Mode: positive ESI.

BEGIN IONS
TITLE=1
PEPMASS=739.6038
157.0973 9
164.0070 18
184.0732 14
380.4377 8
381.2950 100 C21H42NaO4+
382.3006 26
413.2711 8
480.4185 8
558.4850 12
577.5205 16 C35H70NaO4+ (loss of C7H14O4)
599.5023 8
603.5279 8 C37H72NaO4+ (loss of C5H12O4)
682.4817 20
698.4694 8
END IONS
Best ion formula, uncertain: C42H84NaO8+. This scan alone may not settle the call. (p = 0.90). Retention 552 s.

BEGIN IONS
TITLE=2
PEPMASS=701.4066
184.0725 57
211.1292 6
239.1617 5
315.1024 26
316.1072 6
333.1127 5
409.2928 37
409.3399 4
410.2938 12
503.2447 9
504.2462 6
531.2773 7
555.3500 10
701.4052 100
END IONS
Neutral losses: C6H10O4 to 555.3500. Candidate ion formulas, none certain: C41H54FN4O5+ (97% of fragment height). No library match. Retention 452 s.

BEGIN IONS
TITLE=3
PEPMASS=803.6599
96.8711 9
138.9080 7
160.7964 7
162.0491 8
166.0668 7
184.0733 100 C5H15NO4P+
186.0762 12
264.2635 11
353.2640 8
354.2711 7
387.2885 9
448.2544 7
450.2810 7
661.6121 15
END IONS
Best ion formula, uncertain: C45H92N2O7P+. This scan alone may not settle the call. (p = 0.73). Retention 508 s.

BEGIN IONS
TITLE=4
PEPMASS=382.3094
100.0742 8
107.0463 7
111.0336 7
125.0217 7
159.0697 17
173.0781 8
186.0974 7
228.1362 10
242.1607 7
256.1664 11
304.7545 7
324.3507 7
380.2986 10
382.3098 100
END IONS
Best ion formula, uncertain: C26H40NO+. This scan alone may not settle the call. Retention 529 s.

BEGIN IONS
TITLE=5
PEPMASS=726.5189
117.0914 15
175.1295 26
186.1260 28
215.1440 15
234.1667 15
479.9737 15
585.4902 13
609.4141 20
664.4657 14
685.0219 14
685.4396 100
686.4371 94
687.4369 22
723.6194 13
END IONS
Best ion formula, uncertain: C39H78KNO6P+. This ion alone may not settle the call. Retention 559 s.

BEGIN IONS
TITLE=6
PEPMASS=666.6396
252.2689 27 C17H34N+
264.2681 100 C18H34N+
265.2693 17
282.2787 24 C18H36NO+
385.3848 16
523.4682 44 C33H63O4+ (loss of C9H21N)
524.4716 18
551.3246 28
552.3351 18
607.3865 26
608.3947 22
630.6050 27
663.4586 34
664.4532 16
END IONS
A weak lead: Cer 42:1;O3, C42H83NO4, [M+H]+. (p = 0.58). Retention 602 s.

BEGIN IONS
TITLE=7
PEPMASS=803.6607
184.0737 100 C5H15NO4P+
186.0732 9
287.0911 10
343.1200 11
357.1385 9
425.2162 10
461.2715 9
511.2843 11
569.2029 10
600.6322 10
614.4540 9
661.6148 10
662.6163 10 C39H85NO4P+ (loss of C6H7NO3)
803.6547 9 precursor
END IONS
Composition C45H92N2O7P+; not identified further. This scan alone may not settle the call. (p = 0.91). Retention 478 s.

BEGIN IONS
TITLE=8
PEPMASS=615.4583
111.0420 10 C4H8NaO2+
153.1275 17 C10H17O+
239.0927 7 C12H15O5+
319.2226 100 C18H32NaO3+
320.2232 27
321.2344 10
END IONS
Composition C36H64NaO6+; not identified further. This scan alone may not settle the call. (p = 0.94). Retention 417 s.

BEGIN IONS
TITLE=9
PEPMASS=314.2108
146.0597 17 C9H8NO+ (loss of C11H20O)
147.0640 24
175.0623 100
176.0247 14
176.0662 21
186.0563 39 C11H8NO2+ (loss of C9H20)
188.0701 47 C11H10NO2+ (loss of C9H18)
188.0960 15
189.0737 19
214.0867 12 C13H12NO2+ (loss of C7H16)
228.1071 13
230.1146 24
312.3207 12
314.2089 45 precursor
END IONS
Likely formula C20H27NO2 ([M+H]+, ion C20H28NO2+). (p = 0.84). Retention 601 s.

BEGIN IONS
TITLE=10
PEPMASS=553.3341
169.0450 15
187.0581 15 C6H12NaO5+
211.1306 45 C10H20NaO3+
212.1387 9
219.1363 6
238.1530 8
255.1208 6
282.2747 7
357.1888 56
359.0381 6
407.2730 44
408.2773 15
419.1753 6
553.3352 100 precursor
END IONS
Likely formula C28H50O9 ([M+Na]+, ion C28H50NaO9+). This scan alone may not settle the call. (p = 0.92). Retention 469 s.
Structure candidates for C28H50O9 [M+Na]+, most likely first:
  CCCCCCC=CCC(CC(=O)OC(CCCCCCC)CC(=O)O)OC1OC(C)C(O)C(O)C1O, p=0.11
  CCCCCCCC=CC(CC(=O)O)OC(=O)CC(CCCCCCC)OC1OC(C)C(O)C(O)C1O (in silico), p=0.10
  not listed, p=0.79

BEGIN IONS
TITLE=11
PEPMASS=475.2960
147.1159 8 C11H15+
182.1007 7
222.1454 7
251.0469 100 C12H12O4P+
251.0979 7
252.0483 22
252.2116 7
289.0698 7
307.1080 75 C16H20O4P+ (loss of C12H24)
308.1156 11
309.1073 7
363.1715 45 C20H28O4P+ (loss of C8H16)
364.1783 22
419.2449 7
END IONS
Tentatively bis(2,4-ditert-butylphenyl) hydrogen phosphate, CC(C)(C)c1ccc(OP(=O)(O)Oc2ccc(C(C)(C)C)cc2C(C)(C)C)c(C(C)(C)C)c1 (C28H43O4P, [M+H]+). (p = 0.64). Retention 490 s.
Structure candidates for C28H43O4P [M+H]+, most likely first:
  bis(2,4-ditert-butylphenyl) hydrogen phosphate, CC(C)(C)c1ccc(OP(=O)(O)Oc2ccc(C(C)(C)C)cc2C(C)(C)C)c(C(C)(C)C)c1, p=0.64
  not listed, p=0.36

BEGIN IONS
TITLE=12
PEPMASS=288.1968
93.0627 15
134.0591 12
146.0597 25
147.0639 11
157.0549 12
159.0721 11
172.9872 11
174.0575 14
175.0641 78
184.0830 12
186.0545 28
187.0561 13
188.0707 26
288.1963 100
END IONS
Composition C18H26NO2+; not identified further. Retention 422 s.

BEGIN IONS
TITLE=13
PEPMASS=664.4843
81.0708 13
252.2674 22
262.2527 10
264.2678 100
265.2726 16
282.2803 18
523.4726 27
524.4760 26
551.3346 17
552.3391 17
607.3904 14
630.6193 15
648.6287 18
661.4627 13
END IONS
Low-mass fragments fit 81.0708 C6H9+. No confident formula. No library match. Retention 597 s.

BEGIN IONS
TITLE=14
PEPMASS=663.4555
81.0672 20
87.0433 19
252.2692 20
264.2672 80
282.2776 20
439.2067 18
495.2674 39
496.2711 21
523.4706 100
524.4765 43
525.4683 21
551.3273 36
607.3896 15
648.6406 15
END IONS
Composition C42H64O4P+; not identified further. This scan alone may not settle the call. Some main peaks are unassigned, so the spectrum may be mixed. Retention 585 s.

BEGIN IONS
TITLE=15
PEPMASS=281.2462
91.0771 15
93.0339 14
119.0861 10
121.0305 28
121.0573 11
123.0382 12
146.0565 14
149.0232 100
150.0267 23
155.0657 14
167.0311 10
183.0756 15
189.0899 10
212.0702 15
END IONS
Best ion formula, uncertain: C18H33O2+. The call may need more than this one scan. Some main peaks are unassigned, so the spectrum may be mixed. Retention 440 s.

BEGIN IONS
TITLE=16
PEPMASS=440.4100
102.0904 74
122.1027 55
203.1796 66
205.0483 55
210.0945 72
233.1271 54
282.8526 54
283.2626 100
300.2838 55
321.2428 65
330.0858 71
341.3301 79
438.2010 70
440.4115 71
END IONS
Best ion formula, uncertain: C27H54NO3+. Some main peaks are unassigned, so the spectrum may be mixed. Retention 475 s.

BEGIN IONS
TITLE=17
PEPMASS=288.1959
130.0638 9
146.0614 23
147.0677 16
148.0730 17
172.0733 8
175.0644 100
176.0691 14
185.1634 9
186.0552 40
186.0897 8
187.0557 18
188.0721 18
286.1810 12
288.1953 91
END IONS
Composition C18H26NO2+; not identified further. Retention 498 s.

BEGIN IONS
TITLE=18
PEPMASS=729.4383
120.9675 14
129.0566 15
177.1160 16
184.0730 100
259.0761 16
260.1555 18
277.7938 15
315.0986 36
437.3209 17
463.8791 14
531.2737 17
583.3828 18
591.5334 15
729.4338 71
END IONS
Neutral losses: C6H10O4 to 583.3828. No confident formula. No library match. Retention 495 s.

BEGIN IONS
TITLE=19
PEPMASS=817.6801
86.0997 11
95.1182 10
134.0614 8 C8H8NO+
134.9975 13
184.0729 100 C5H15NO4P+
185.0782 8
189.1529 9
286.8962 9
313.1514 9 C11H26N2O6P+
398.9028 10
489.1765 10
521.1852 9
544.0441 9
762.5673 9
END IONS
Likely the lipid PC O-38:2 (C46H90NO7P, [M+NH4]+). (p = 0.75). Retention 450 s.

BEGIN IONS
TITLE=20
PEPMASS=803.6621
173.1231 6
184.0728 100 C5H15NO4P+
184.1032 9
185.0734 9
226.2199 7
283.9976 10
286.1806 14 C18H24NO2+
288.1919 14
289.1968 15 C22H25+
441.0693 6
507.3637 6
659.5952 7
660.5911 7 C42H78NO4+ (loss of C3H14NO3P)
803.6623 9 precursor
END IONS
Likely the lipid SM 40:1;O3 (C45H91N2O7P, [M+H]+). (p = 0.75). Retention 573 s.

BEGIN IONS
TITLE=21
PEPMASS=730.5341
117.0966 7
124.9973 6
126.0954 7
146.9877 7
184.0740 100 C5H15NO4P+
185.0789 12
286.1960 6
589.5219 7 C38H69O4+ (loss of C2H8NO4P)
591.5345 38 C38H71O4+ (loss of C2H6NO4P)
592.5405 12
685.4193 7
685.4620 7
686.4257 12
688.4445 7
END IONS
Best ion formula, uncertain: C40H77NO8P+. (p = 0.75). Retention 573 s.

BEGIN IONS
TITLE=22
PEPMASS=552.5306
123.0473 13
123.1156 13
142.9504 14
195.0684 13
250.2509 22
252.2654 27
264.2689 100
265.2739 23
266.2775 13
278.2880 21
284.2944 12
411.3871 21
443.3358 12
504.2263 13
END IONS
Composition C35H70NO3+; not identified further. This scan alone may not settle the call. Retention 563 s.

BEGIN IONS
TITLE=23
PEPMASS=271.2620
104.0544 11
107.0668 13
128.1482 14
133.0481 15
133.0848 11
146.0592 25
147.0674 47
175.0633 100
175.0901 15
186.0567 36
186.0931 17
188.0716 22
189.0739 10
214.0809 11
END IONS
No confident formula. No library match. Retention 602 s.

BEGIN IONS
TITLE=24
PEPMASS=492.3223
105.0688 12 C8H9+
122.0655 14
135.1129 18 C5H15N2O2+
242.2815 16
251.0450 61
307.1083 100 C18H15N2O3+ (loss of C12H27N)
308.1151 15
309.1199 13
363.1727 94 C22H23N2O3+ (loss of C8H19N)
364.1718 58
404.2122 16
419.2281 26
432.3126 17
474.3331 14
END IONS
Best ion formula, uncertain: C30H42N3O3+. (p = 0.65). Retention 492 s.

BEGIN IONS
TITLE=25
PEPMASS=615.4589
133.0926 11
171.1386 10 C10H19O2+
281.0905 11
289.0649 11
301.0838 9
319.2223 100 C18H32NaO3+
320.2289 27
322.2742 10
345.1926 9
375.2132 10 C20H32NaO5+
389.2894 10 C21H41O6+
439.2007 10
502.3164 11
539.1581 10
END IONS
Best ion formula, uncertain: C36H64NaO6+. The call may need more than this one scan. (p = 0.58). Retention 447 s.

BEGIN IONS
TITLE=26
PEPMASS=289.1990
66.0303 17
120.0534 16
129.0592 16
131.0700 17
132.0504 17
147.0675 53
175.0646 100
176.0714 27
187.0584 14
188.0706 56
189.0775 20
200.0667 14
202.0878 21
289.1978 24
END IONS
Best ion formula, uncertain: C18H26NO2+. The selected precursor is its M+1 isotope peak. Retention 464 s.

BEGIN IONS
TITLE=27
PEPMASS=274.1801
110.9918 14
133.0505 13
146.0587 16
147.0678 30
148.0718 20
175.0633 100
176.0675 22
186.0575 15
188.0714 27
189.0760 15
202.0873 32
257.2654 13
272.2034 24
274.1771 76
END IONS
Candidate ion formulas, none certain: C17H24NO2+ (43% of fragment height). The first would be C17H23NO2 as [M+H]+. Under C17H24NO2+: main product ions: 202.0873 C12H12NO2+, 188.0714 C11H10NO2+, 146.0587 C9H8NO+. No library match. Retention 472 s.

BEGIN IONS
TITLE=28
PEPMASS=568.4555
72.0662 12
81.0708 16 C6H9+
109.0984 12
123.1167 23 C9H15+
184.0748 11 C12H10NO+
185.2390 12
264.2635 21
311.2883 20
312.3008 17
368.3493 100 C23H46NO2+
369.3487 40
423.3085 12 C25H43O5+ (loss of C8H19NO)
424.3169 12
568.4555 22 precursor
END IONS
Likely formula C33H61NO6 ([M+H]+, ion C33H62NO6+). This scan alone may not settle the call. (p = 0.80). Retention 510 s.
Structure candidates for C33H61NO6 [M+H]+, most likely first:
  CCCCCCCCCCCCCCCCCC(=O)OCCN1C(C)(C)CC(OC(=O)CCC(=O)O)CC1(C)C (in silico), p=0.16
  not listed, p=0.84

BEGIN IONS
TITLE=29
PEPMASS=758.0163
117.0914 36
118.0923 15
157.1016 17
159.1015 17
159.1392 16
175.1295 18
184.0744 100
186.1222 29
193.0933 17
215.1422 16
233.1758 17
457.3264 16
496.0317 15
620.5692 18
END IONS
Low-mass fragments fit 159.1392 C9H19O2+, 157.1016 C12H13+. No confident formula. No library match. Retention 576 s.

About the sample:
Species named by the depositors: Homo sapiens
Mass spectrometer: maXis
Preparation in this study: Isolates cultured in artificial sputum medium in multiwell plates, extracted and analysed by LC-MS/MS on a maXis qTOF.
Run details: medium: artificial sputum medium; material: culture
Data set: CF Strains ASM Media
